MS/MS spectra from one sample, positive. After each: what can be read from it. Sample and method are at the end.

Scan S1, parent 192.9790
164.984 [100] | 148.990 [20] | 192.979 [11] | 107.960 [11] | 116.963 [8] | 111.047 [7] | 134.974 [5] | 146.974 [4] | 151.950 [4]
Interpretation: Reads as inorganic or metal-containing ion. Retention 108 s.

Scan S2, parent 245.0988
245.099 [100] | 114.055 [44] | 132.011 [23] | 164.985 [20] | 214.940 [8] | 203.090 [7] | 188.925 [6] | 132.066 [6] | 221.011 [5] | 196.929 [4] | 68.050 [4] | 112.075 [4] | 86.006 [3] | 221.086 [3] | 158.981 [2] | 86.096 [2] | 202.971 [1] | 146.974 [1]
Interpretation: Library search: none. No confident formula. Losses from the precursor: C2H2O to 203.090. By mass alone: 112.075 C6H10NO+. Retention 109 s.

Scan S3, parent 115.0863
115.087 [100] C5H11N2O+ (precursor) | 58.065 [21] C3H8N+ | 87.092 [14] C4H11N2+ | 56.050 [3] C3H6N+ | 87.055 [2] C3H7N2O+ | 60.045 [1] C2H6NO+ | 74.060 [1] C3H8NO+ | 57.034 [1] C3H5O+
Interpretation: [M+H]+ of C5H10N2O; best candidate, uncertain: 1,3-Dimethyl-2-imidazolidinone, CN1CCN(C)C1=O. Retention 110 s.
Candidates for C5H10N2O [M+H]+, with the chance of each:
1,3-Dimethyl-2-imidazolidinone, CN1CCN(C)C1=O 0.67
1-methylpiperazin-2-one, CN1CCNCC1=O 0.07
something else 0.26

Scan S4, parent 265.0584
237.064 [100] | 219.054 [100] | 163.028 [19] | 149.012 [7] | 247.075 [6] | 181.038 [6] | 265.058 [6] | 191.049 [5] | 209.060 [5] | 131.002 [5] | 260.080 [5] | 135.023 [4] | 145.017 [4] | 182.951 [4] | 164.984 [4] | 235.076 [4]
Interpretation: Reads as metal adduct ion. Retention 110 s.

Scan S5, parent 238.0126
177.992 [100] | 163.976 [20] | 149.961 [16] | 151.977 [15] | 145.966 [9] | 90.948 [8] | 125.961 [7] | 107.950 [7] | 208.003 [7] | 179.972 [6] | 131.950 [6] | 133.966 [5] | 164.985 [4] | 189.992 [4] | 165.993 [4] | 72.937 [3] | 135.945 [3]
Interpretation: Reads as inorganic or metal-containing ion. Retention 110 s.

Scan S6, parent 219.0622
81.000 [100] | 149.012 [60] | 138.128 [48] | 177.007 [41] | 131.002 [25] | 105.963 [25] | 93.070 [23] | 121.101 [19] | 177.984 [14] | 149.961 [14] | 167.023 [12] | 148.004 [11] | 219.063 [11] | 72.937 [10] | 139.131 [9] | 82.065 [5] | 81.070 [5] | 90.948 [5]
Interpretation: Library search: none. No confident formula. By mass alone: 93.070 C7H9+, 82.065 C5H8N+, 81.070 C6H9+. Retention 112 s.

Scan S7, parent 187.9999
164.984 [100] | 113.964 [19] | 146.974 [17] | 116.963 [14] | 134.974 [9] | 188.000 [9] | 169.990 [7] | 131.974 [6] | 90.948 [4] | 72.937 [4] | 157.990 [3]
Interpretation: Reads as inorganic or metal-containing ion. Retention 112 s.

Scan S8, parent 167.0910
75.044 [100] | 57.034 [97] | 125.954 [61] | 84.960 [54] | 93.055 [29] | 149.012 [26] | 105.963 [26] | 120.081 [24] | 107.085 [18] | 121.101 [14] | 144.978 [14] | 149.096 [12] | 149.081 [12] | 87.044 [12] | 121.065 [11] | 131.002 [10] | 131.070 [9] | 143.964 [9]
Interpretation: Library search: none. No confident formula. Losses from the precursor: H2O to 149.081. By mass alone: 149.081 C6H13O4+, 93.055 C3H9O3+, 75.044 C3H7O2+. Retention 113 s.

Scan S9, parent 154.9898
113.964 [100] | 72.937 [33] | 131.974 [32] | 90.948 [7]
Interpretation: Reads as inorganic or metal-containing ion. Retention 113 s.

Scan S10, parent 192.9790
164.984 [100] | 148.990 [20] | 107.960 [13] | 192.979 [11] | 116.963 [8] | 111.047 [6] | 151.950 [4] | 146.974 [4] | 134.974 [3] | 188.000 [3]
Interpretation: Reads as inorganic or metal-containing ion. Retention 114 s.

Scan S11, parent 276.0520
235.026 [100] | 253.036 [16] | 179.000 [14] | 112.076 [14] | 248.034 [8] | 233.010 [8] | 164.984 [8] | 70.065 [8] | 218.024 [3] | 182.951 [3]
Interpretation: Reads as metal adduct ion. Retention 114 s.

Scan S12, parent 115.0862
115.087 [100] C5H11N2O+ (precursor) | 58.065 [20] C3H8N+ | 87.092 [13] C4H11N2+ | 56.050 [3] C3H6N+ | 87.055 [1] C3H7N2O+ | 74.060 [1] C3H8NO+ | 60.045 [1] | 72.937 [1] | 57.034 [1]
Interpretation: [M+H]+ of C5H10N2O; best candidate, uncertain: 1,3-Dimethyl-2-imidazolidinone, CN1CCN(C)C1=O. Retention 115 s.
Candidates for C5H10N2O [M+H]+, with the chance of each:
1,3-Dimethyl-2-imidazolidinone, CN1CCN(C)C1=O 0.68
1-methylpiperazin-2-one, CN1CCNCC1=O 0.07
something else 0.25

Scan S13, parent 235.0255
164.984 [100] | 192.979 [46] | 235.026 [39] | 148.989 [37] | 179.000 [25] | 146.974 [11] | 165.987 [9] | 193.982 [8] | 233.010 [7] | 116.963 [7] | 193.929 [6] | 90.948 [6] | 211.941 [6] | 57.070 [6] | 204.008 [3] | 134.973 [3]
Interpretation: Reads as iron adduct ion (FeC7H15O5+). This scan alone may not settle the call. Retention 115 s.

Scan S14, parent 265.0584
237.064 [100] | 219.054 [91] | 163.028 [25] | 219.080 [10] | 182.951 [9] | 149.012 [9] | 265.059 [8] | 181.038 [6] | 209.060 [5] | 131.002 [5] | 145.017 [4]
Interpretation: Reads as metal adduct ion. Retention 116 s.

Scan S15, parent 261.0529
243.043 [100] C9H11N2O4S+ | 261.054 [44] C9H13N2O5S+ (precursor) | 88.039 [29] C3H6NO2+ | 149.012 [28] | 86.096 [26] | 174.022 [20] C6H8NO3S+ | 186.985 [19] | 197.037 [17] C8H9N2O2S+ | 223.049 [16] | 219.054 [12] | 215.048 [12] C8H11N2O3S+ | 131.002 [9] | 237.064 [8] | 157.061 [8] C6H9N2O3+ | 115.036 [4] | 151.032 [4] C7H7N2S+ | 167.023 [4] | 203.089 [4]
Interpretation: Tentative composition C9H13N2O5S+. Retention 116 s.

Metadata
Sample origin: Panthera leo
Acquired on: Q Exactive
Material: feces
Extract: 50% methanol
Method: LC-MS/MS, Q Exactive, DDA
Study: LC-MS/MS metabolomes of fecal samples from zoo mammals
